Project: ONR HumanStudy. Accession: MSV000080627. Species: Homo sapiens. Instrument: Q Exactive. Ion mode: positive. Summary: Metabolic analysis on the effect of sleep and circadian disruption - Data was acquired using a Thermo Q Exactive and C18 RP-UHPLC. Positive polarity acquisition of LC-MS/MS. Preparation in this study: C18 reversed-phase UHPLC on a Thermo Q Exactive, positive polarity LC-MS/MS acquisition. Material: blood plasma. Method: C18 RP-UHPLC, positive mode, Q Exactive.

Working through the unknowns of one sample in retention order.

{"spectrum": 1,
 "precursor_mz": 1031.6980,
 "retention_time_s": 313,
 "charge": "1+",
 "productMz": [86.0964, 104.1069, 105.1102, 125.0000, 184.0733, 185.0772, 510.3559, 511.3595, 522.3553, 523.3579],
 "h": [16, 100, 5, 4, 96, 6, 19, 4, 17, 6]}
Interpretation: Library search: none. No formula scored well. Fragments with one fitting formula: 104.1069 C5H14NO+, 86.0964 C5H12N+. Commonly read as 104.1069 (choline), though other structures fit.

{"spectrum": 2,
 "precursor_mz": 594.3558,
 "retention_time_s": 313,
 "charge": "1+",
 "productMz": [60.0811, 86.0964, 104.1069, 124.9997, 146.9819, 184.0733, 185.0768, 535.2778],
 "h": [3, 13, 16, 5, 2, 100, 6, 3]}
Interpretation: Best ion formula, uncertain: C30H54NNaO7P+. Another ion of the same compound would help confirm this.
Peaks:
104.1069 C5H14NO+
86.0964 C5H12N+

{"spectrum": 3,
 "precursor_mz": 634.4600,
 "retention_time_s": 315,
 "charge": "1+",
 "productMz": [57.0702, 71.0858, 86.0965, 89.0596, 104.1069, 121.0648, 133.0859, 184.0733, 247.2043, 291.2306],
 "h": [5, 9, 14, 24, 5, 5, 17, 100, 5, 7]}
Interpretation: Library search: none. No formula scored well. Fragments with one fitting formula: 104.1069 C5H14NO+, 89.0596 C4H9O2+, 86.0965 C5H12N+, 71.0858 C5H11+, 57.0702 C4H9+. Commonly read as 89.0596 (polyethylene glycol unit), though other structures fit.

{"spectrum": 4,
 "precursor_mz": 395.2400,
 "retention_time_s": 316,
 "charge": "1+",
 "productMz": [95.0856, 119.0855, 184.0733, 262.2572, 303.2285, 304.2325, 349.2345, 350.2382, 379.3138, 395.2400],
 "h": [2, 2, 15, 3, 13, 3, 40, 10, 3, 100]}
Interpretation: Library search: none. No formula scored well. Neutral losses: CH2O2 to 349.2345. Fragments with one fitting formula: 119.0855 C9H11+, 95.0856 C7H11+.

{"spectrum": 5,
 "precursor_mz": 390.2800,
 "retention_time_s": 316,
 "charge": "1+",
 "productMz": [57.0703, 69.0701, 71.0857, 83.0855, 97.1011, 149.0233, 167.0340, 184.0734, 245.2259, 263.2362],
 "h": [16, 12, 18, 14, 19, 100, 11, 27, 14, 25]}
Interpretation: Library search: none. No formula scored well. Fragments with one fitting formula: 97.1011 C7H13+, 83.0855 C6H11+, 71.0857 C5H11+, 69.0701 C5H9+, 57.0703 C4H9+.

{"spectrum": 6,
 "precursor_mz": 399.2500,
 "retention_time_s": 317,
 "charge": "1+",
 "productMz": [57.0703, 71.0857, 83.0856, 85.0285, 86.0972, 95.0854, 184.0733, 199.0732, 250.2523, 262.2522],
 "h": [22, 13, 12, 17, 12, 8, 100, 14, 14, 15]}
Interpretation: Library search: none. No formula scored well. Fragments with one fitting formula: 95.0854 C7H11+, 86.0972 C5H12N+, 85.0285 C4H5O2+, 83.0856 C6H11+, 71.0857 C5H11+, 57.0703 C4H9+.

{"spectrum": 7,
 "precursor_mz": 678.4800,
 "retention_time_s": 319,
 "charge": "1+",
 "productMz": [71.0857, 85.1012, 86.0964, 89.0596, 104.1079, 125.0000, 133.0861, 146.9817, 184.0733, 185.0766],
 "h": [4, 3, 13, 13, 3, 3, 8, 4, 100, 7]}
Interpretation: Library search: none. No formula scored well. Fragments with one fitting formula: 133.0861 C6H13O3+, 89.0596 C4H9O2+, 86.0964 C5H12N+.

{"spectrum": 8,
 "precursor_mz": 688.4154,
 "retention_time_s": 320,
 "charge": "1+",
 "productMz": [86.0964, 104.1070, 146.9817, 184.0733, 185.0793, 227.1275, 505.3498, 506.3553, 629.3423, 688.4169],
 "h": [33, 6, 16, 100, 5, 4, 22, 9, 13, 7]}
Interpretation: Best ion formula, uncertain: C33H64NNaO10P+. Class: Glycerophospholipids.
Peaks:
688.4169 precursor
629.3423 C30H55NaO10P+ (loss of C3H9N)
227.1275 C12H19O4+
146.9817 C2H5NaO4P+
104.1070 C5H14NO+
86.0964 C5H12N+

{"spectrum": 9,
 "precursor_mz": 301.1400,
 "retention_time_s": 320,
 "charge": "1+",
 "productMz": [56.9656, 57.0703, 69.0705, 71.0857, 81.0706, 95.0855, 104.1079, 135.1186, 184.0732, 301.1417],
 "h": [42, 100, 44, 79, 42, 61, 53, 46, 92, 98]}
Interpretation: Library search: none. Ranked ion formulas (unconfirmed): C13H21N2O6+, score 0.12. Fragments with one fitting formula: 104.1079 C5H14NO+, 95.0855 C7H11+, 81.0706 C6H9+, 71.0857 C5H11+, 69.0705 C5H9+, 57.0703 C4H9+. Commonly read as 104.1079 (choline), though other structures fit.

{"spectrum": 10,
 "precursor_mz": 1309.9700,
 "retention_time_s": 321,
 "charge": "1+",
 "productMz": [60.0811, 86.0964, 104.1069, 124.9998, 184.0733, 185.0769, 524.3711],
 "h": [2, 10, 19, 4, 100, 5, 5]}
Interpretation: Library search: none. No formula scored well. Fragments with one fitting formula: 104.1069 C5H14NO+, 86.0964 C5H12N+. Commonly read as 104.1069 (choline), though other structures fit.

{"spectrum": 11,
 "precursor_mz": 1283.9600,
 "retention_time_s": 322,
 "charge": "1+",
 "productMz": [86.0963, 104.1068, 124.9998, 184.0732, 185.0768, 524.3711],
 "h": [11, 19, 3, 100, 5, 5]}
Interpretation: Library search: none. No formula scored well. Fragments with one fitting formula: 104.1068 C5H14NO+, 86.0963 C5H12N+. Commonly read as 104.1068 (choline), though other structures fit.

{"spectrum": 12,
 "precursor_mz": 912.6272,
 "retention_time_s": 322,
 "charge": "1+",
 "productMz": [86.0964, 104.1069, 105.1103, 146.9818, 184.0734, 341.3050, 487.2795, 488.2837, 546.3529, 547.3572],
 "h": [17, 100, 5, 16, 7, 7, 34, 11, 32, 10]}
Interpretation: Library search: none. No formula scored well. Fragments with one fitting formula: 104.1069 C5H14NO+, 86.0964 C5H12N+. Commonly read as 104.1069 (choline), though other structures fit.

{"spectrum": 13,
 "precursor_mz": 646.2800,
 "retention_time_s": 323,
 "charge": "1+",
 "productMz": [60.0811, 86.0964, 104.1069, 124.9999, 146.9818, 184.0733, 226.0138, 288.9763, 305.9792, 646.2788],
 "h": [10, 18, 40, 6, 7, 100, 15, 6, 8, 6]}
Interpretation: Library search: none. No formula scored well. Fragments with one fitting formula: 104.1069 C5H14NO+, 86.0964 C5H12N+, 60.0811 C3H10N+. Commonly read as 104.1069 (choline), though other structures fit.

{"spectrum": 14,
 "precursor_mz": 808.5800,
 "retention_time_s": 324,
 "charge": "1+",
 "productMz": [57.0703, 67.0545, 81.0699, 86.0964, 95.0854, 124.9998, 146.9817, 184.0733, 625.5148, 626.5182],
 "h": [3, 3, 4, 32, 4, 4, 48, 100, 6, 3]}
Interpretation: Best ion formula, uncertain: C44H84NNaO8P+.
Peaks:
146.9817 C2H5NaO4P+
95.0854 C7H11+
86.0964 C5H12N+
81.0699 C6H9+

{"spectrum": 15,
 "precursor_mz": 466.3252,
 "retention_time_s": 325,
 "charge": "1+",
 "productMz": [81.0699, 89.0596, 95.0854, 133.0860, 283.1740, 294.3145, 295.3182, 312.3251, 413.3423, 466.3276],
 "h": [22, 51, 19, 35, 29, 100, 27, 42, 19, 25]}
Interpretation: Likely the lipid LPE O-18:1 (C23H48NO6P, [M+H]+).
Peaks:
466.3276 precursor
312.3251 C20H42NO+
294.3145 C20H40N+
95.0854 C7H11+
81.0699 C6H9+
